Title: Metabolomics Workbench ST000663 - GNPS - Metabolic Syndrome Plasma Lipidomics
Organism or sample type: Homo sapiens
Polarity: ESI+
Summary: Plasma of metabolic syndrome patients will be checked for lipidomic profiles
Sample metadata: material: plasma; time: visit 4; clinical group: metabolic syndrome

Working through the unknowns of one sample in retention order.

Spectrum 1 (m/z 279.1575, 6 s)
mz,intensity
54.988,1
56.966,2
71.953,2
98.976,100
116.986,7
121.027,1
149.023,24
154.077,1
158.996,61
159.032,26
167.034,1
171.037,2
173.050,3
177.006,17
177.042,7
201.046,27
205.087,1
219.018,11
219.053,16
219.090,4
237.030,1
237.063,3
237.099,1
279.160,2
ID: Likely calcium adduct ion: CaC10H27N2O4+. (p = 0.73)

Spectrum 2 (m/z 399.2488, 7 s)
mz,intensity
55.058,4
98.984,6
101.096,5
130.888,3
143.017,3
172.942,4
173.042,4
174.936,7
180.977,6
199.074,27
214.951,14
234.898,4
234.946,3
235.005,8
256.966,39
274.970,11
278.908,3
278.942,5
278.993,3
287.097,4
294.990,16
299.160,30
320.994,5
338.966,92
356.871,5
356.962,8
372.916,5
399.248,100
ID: Best ion formula, uncertain: C18H40O7P+. Much of the strong signal is not assigned to this ion.

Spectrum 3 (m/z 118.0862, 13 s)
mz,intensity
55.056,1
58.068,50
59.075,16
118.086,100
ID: Ion formula C5H12NO2+; adduct and structure open.

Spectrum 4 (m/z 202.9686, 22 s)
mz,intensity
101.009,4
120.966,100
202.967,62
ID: Likely salt cluster ion: C4H6O4Na2K+. A better scan would help confirm this. (p = 0.95)

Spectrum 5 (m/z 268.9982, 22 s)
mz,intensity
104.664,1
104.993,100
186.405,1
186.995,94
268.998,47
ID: Likely salt cluster ion: C6H9O6Na4+. (p = 0.97)

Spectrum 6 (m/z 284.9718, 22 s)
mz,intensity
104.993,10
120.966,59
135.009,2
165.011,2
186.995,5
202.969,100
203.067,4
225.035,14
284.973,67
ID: Reads as inorganic or metal-containing ion. (p = 0.80)

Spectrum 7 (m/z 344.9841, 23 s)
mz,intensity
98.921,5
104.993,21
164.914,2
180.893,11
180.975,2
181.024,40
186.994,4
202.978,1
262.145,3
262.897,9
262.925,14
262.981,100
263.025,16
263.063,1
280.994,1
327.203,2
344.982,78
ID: Reads as inorganic or metal-containing ion. (p = 0.80)

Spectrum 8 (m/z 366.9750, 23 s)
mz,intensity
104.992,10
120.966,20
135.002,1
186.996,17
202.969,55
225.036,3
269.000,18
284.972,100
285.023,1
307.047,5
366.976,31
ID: Reads as inorganic or metal-containing ion. (p = 0.80)

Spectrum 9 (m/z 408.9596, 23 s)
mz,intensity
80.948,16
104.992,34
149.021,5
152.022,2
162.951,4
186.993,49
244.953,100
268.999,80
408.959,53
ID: Likely salt cluster ion: C8H12O8ClNa6+. (p = 0.92)

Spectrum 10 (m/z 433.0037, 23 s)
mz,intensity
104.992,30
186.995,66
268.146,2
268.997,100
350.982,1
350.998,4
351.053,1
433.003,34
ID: Likely salt cluster ion: C10H15O10Na6+. (p = 0.83)

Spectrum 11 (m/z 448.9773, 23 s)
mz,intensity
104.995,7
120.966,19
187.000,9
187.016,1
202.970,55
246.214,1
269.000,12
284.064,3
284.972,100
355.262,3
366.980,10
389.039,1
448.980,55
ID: Reads as inorganic or metal-containing ion. (p = 0.80)

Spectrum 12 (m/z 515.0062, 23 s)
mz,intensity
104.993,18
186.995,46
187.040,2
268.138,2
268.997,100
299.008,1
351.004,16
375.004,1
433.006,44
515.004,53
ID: Likely salt cluster ion: C12H18O12Na7+. (p = 0.92)

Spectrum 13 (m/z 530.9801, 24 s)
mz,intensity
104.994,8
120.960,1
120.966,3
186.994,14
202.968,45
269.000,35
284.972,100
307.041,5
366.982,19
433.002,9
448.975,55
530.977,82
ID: Reads as inorganic or metal-containing ion. (p = 0.80)

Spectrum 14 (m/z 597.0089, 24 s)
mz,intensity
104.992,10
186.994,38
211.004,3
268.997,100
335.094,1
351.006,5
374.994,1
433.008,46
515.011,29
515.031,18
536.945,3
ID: Likely salt cluster ion: C14H21O14Na8+. (p = 0.87)

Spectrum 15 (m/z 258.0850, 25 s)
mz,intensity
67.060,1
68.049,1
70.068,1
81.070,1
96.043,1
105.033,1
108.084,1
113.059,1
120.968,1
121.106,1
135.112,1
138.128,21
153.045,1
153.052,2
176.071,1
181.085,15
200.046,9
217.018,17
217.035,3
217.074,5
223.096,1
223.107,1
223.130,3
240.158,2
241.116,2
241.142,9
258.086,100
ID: Best ion formula, uncertain: C9H18NNaO4P+. This ion alone may not settle the call.

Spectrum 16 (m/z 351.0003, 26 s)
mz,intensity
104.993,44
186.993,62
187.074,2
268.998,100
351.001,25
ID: Likely salt cluster ion: C8H12O8Na5+. (p = 0.88)

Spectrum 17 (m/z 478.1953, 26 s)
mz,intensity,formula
297.120,10,C14H19NO6+•
372.167,6,C20H24N2O5+•
450.203,3,C25H28N3O5+ (loss of CO)
460.176,6,
460.189,36,C26H26N3O5+ (loss of H2O)
478.193,100,C26H28N3O6+ precursor
ID: Ion formula C26H28N3O6+; adduct and structure open. A better scan would help confirm this. (p = 0.97)

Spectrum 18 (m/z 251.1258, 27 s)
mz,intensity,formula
59.051,3,
59.056,6,
71.051,4,
77.041,3,
95.086,4,C7H11+
103.053,3,
123.117,4,
128.063,4,
131.080,5,
135.044,13,C8H7O2+
135.079,13,
137.075,9,
138.075,8,
138.089,6,
139.042,17,
149.022,22,
149.061,10,
153.056,10,
175.108,4,
177.053,9,
191.107,9,C12H15O2+ (loss of C2H4O2)
205.122,14,C13H17O2+ (loss of CH2O2)
209.117,100,C12H17O3+ (loss of C2H2O)
216.125,5,
228.000,5,
233.117,6,C14H17O3+ (loss of H2O)
233.170,8,
251.126,73,C14H19O4+ precursor
ID: Ion formula C14H19O4+; adduct and structure open. A better scan would help confirm this. (p = 0.97).
Candidates, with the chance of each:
- CCCCCc1oc(CCC(=O)O)c(C(=O)O)c1C as [M+H-H2O]+ 22%
- CC(=O)Oc1c(C)c(C)c2c(c1C)CCC(O)O2 as [M+H]+ 3%
- something else 75%

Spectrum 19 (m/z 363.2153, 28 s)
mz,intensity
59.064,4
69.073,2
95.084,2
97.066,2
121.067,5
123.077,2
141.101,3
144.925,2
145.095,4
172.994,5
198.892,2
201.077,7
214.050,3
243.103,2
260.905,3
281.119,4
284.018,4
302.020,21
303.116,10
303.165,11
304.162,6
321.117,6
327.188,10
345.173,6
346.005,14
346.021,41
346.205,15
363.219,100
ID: Best ion formula, uncertain: C21H31O5+. A better scan would help confirm this.
